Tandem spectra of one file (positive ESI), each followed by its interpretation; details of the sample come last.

dict(SpectrumId=1, Z="1+", ParentMz=238.0997, moz=np.array([67.0543, 81.0699, 83.0855, 89.0597, 95.0855, 109.1012, 125.0153, 146.0601, 163.0307, 179.0621, 189.0465, 198.1126, 207.0572, 208.0609, 213.9228, 220.0888, 221.0920, 238.0994]), i=np.array([9, 9, 6, 8, 8, 5, 45, 18, 7, 37, 5, 16, 41, 5, 6, 46, 6, 100]), assignment=["C5H7+", "C6H9+", "C6H11+", "", "C7H11+", "C8H13+", "C7H6Cl+ chlorobenzyl", "C9H8NO+", "C10H8Cl+", "C11H12Cl+", "C12H10Cl+", "", "C12H12ClO+", "", "", "C13H15ClN+", "", "precursor"])
[M+H]+ of C13H16ClNO, probably Ketamine, CNC1(c2ccccc2Cl)CCCCC1=O. Likely class: Benzene and substituted derivatives. RT = 77 s.
Possible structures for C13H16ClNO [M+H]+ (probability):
  Ketamine, CNC1(c2ccccc2Cl)CCCCC1=O 0.80
  1-(2-Chloro-N-methylbenzimidoyl)cyclopentanol, CN=C(c1ccccc1Cl)C1(O)CCCC1 0.05
  1-(2-chlorophenyl)-2-methyliminocyclohexan-1-ol, CN=C1CCCCC1(O)c1ccccc1Cl 0.04
  not listed 0.11

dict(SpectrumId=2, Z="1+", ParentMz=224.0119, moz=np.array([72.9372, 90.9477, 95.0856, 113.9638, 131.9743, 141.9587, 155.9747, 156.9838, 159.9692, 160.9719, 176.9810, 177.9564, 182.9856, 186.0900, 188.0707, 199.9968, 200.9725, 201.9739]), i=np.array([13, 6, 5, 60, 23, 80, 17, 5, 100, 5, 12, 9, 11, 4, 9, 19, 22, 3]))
Reads as inorganic or metal-containing ion. RT = 78 s

dict(SpectrumId=3, Z="1+", ParentMz=343.2835, moz=np.array([57.0702, 69.0700, 71.0856, 81.0700, 83.0855, 85.1012, 95.0856, 97.1013, 107.0856, 109.1011, 111.1169, 121.1012, 135.1169, 139.1118, 149.1326, 247.2421, 261.0552, 265.2527]), i=np.array([86, 56, 67, 46, 58, 51, 52, 59, 28, 30, 27, 43, 51, 27, 43, 57, 53, 100]), assignment=["C4H9+", "C5H9+", "C5H11+", "C6H9+", "C6H11+", "C6H13+", "C7H11+", "C7H13+", "C8H11+", "C8H13+", "C8H15+", "C9H13+", "C10H15+", "C9H15O+", "C11H17+", "C18H31+", "", "C18H33O+"])
[M+H]+ of C20H38O4; a weak lead is 9-acetyloxyoctadecanoic acid, CCCCCCCCCC(CCCCCCCC(=O)O)OC(C)=O or something close to it. Likely class: Fatty Acyls. RT = 79 s.
Possible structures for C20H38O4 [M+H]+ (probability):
  9-acetyloxyoctadecanoic acid, CCCCCCCCCC(CCCCCCCC(=O)O)OC(C)=O 0.05
  12-acetyloxyoctadecanoic acid, CCCCCCC(CCCCCCCCCCC(=O)O)OC(C)=O 0.05
  8-acetyloxyoctadecanoic acid, CCCCCCCCCCC(CCCCCCC(=O)O)OC(C)=O 0.05
  10-acetyloxyoctadecanoic acid, CCCCCCCCC(CCCCCCCCC(=O)O)OC(C)=O 0.03
  not listed 0.82

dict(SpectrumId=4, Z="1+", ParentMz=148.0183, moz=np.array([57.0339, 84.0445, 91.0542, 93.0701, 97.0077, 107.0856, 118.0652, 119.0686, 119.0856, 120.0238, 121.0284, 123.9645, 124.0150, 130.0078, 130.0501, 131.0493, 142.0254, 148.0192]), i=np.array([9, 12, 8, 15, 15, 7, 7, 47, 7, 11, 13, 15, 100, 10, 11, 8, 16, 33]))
Tentative composition C11H2N+. Possibly formed in the source. RT = 79 s

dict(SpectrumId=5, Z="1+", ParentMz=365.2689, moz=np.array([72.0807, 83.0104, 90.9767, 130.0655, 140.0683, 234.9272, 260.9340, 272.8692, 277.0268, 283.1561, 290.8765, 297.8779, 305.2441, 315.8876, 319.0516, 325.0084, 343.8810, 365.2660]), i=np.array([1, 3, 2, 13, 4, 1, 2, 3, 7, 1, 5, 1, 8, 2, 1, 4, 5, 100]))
Fragments with one fitting formula: 130.0655 C9H8N+, 72.0807 C4H10N+. Commonly read as 130.0655 (indole methylene), though other structures fit. No confident formula. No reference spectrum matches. RT = 80 s

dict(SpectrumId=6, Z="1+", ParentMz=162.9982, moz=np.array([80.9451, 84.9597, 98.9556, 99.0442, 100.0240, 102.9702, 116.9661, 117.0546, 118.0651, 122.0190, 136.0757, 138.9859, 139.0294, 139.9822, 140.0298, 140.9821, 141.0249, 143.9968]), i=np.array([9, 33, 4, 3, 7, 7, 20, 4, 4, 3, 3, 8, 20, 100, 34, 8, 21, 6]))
Reads as inorganic or metal-containing ion. RT = 81 s

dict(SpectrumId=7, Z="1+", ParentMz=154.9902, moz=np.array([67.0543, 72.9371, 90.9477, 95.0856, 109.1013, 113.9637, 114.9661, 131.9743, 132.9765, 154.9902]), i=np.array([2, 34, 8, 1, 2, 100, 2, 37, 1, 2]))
Reads as inorganic or metal-containing ion. RT = 81 s

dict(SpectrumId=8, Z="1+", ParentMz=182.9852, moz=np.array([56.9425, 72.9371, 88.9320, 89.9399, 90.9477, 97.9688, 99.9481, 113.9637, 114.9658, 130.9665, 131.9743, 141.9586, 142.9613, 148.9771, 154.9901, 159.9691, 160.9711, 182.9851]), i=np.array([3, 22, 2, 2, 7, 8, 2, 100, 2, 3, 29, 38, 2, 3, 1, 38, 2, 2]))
Reads as inorganic or metal-containing ion. RT = 81 s

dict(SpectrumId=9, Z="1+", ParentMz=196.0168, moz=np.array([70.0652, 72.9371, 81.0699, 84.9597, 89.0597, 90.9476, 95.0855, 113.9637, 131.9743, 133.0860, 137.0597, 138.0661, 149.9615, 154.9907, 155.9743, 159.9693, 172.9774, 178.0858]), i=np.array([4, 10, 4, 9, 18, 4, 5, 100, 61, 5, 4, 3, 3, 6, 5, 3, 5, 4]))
Likely iron adduct ion: FeC6H10N3O+. RT = 81 s

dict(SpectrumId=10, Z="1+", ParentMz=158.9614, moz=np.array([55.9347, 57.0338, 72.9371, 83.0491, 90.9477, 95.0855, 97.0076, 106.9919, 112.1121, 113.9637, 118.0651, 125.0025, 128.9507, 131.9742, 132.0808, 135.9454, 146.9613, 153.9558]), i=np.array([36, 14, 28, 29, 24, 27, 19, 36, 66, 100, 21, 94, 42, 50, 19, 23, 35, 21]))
Reads as inorganic or metal-containing ion. RT = 82 s

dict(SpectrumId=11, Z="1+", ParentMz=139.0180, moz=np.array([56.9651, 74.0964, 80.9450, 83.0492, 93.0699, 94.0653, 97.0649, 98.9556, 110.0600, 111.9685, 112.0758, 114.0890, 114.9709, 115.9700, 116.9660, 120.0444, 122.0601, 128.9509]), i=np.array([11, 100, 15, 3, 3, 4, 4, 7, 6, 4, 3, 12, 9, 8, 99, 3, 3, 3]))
No confident formula. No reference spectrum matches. RT = 82 s

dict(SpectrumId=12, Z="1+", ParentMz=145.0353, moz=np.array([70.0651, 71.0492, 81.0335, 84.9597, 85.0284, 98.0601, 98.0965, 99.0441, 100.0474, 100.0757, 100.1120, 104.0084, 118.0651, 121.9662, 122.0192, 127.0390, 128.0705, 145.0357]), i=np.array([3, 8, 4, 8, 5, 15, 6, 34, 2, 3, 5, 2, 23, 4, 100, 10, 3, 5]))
Fragments with one fitting formula: 99.0441 C5H7O2+, 71.0492 C4H7O+. No confident formula. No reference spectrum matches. RT = 82 s

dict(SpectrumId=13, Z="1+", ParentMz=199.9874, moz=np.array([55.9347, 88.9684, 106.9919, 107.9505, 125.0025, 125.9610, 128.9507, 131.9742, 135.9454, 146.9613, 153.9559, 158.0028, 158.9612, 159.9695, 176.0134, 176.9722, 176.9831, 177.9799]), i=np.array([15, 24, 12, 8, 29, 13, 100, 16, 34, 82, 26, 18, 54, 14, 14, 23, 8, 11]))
Reads as inorganic or metal-containing ion. RT = 82 s

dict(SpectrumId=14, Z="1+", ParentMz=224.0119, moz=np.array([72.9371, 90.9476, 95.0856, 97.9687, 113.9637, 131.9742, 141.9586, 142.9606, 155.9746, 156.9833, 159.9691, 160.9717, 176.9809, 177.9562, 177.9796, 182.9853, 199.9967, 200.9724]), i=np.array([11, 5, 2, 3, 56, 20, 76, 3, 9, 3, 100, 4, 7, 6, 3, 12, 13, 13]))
Reads as inorganic or metal-containing ion. RT = 83 s

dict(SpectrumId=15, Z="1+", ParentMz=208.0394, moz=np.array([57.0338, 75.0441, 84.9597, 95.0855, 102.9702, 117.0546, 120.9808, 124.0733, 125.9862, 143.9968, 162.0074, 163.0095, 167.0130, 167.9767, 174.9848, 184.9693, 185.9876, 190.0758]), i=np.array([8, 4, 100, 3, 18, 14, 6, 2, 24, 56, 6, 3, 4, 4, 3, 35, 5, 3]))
Likely calcium adduct ion: CaC7H10N3O2+. RT = 85 s

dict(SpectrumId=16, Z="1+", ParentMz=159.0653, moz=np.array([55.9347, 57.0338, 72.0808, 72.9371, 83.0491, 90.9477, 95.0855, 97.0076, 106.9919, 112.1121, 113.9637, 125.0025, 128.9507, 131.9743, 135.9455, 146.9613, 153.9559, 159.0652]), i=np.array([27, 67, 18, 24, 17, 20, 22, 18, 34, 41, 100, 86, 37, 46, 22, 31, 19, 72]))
Likely formula C7H10O4 ([M+H]+, ion C7H11O4+). Much of the strong signal is not assigned to this ion. RT = 85 s

dict(SpectrumId=17, Z="1+", ParentMz=343.2845, moz=np.array([57.0702, 69.0700, 71.0856, 81.0699, 83.0856, 85.1012, 95.0856, 97.1012, 109.1013, 111.1170, 121.1013, 135.1169, 139.1119, 149.1325, 153.1273, 163.1483, 247.2422, 265.2527]), i=np.array([67, 53, 67, 39, 61, 58, 50, 56, 31, 25, 42, 54, 27, 47, 25, 28, 74, 100]), assignment=["C4H9+", "C5H9+", "C5H11+", "C6H9+", "C6H11+", "C6H13+", "C7H11+", "C7H13+", "C8H13+", "C8H15+", "C9H13+", "C10H15+", "C9H15O+", "C11H17+", "C10H17O+", "C12H19+", "C18H31+", "C18H33O+"])
[M+H]+ of C20H38O4; a weak lead is 9-acetyloxyoctadecanoic acid, CCCCCCCCCC(CCCCCCCC(=O)O)OC(C)=O or something close to it. RT = 85 s.
Possible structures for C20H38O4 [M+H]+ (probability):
  9-acetyloxyoctadecanoic acid, CCCCCCCCCC(CCCCCCCC(=O)O)OC(C)=O 0.05
  12-acetyloxyoctadecanoic acid, CCCCCCC(CCCCCCCCCCC(=O)O)OC(C)=O 0.05
  8-acetyloxyoctadecanoic acid, CCCCCCCCCCC(CCCCCCC(=O)O)OC(C)=O 0.05
  10-acetyloxyoctadecanoic acid, CCCCCCCCC(CCCCCCCCC(=O)O)OC(C)=O 0.03
  not listed 0.82

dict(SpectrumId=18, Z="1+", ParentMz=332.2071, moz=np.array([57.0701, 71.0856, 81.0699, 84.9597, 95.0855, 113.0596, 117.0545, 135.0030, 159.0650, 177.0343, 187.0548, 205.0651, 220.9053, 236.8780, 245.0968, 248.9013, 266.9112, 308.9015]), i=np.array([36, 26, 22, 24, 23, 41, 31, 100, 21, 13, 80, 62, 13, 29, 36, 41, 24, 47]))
Fragments with one fitting formula: 117.0545 C5H9O3+, 95.0855 C7H11+, 81.0699 C6H9+, 71.0856 C5H11+, 57.0701 C4H9+. No confident formula. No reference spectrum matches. RT = 85 s

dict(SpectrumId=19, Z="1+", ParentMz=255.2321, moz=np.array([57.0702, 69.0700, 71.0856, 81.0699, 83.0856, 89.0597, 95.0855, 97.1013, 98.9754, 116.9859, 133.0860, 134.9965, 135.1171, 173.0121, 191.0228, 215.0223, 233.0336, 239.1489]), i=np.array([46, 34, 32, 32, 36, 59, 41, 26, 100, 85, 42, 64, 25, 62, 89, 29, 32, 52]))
The ion is C16H31O2+. Much of the strong signal is not assigned to this ion. RT = 85 s

dict(SpectrumId=20, Z="1+", ParentMz=114.0914, moz=np.array([67.0544, 68.0496, 69.0336, 69.0700, 70.0652, 71.0492, 72.0444, 72.0809, 72.9372, 79.0543, 86.0601, 86.0713, 87.0440, 90.9477, 96.0808, 97.0648, 108.9583, 114.0913]), i=np.array([1, 4, 7, 6, 1, 1, 1, 1, 10, 4, 1, 2, 1, 5, 4, 2, 1, 100]), assignment=["C5H7+", "C4H6N+", "C4H5O+", "C5H9+", "C4H8N+", "C4H7O+", "C3H6NO+", "C4H10N+", "", "C6H7+", "C4H8NO+", "", "", "", "C6H10N+", "C6H9O+", "", "precursor"])
Likely formula C6H11NO ([M+H]+, ion C6H12NO+). RT = 86 s.
Possible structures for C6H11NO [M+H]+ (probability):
  Caprolactam, OC1=NCCCCC1 0.25
  3-iminohexan-2-one, CCCC(=N)C(C)=O 0.05
  not listed 0.70

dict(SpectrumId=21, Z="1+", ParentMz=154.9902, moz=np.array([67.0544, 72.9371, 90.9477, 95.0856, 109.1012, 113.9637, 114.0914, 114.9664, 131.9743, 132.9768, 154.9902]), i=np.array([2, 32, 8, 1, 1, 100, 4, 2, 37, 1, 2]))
Reads as inorganic or metal-containing ion. RT = 86 s

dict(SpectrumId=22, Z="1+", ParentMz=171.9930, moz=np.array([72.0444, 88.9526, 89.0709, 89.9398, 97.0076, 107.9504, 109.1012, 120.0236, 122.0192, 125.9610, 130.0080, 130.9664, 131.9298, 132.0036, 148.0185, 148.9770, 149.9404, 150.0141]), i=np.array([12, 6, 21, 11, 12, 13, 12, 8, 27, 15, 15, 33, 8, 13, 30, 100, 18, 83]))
Reads as inorganic or metal-containing ion. RT = 88 s

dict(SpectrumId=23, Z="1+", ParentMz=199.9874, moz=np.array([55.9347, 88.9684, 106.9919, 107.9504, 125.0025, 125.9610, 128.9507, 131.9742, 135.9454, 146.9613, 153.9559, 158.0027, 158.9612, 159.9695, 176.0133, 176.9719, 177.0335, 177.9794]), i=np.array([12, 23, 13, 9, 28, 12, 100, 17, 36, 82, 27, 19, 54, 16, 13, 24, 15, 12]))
Reads as inorganic or metal-containing ion. RT = 88 s

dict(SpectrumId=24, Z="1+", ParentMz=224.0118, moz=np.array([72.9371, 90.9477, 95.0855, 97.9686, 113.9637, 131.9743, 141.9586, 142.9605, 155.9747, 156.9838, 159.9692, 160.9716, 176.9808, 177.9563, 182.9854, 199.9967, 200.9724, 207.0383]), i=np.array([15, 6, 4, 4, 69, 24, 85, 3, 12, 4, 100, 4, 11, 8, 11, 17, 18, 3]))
Reads as inorganic or metal-containing ion. RT = 89 s

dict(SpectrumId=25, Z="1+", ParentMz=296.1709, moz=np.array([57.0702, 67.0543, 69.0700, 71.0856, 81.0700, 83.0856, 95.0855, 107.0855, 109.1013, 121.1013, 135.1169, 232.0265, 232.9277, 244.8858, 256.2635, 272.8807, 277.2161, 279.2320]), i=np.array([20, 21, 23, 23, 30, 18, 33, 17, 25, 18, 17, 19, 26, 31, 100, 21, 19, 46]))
Fragments with one fitting formula: 95.0855 C7H11+, 83.0856 C6H11+, 81.0700 C6H9+, 71.0856 C5H11+, 69.0700 C5H9+, 67.0543 C5H7+, 57.0702 C4H9+. No confident formula. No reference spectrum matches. RT = 90 s

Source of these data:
Acquired on: Q Exactive
Preparation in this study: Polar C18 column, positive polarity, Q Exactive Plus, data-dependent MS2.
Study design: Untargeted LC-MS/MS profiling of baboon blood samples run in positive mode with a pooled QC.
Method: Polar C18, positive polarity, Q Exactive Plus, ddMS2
Run type: pooled QC
Title: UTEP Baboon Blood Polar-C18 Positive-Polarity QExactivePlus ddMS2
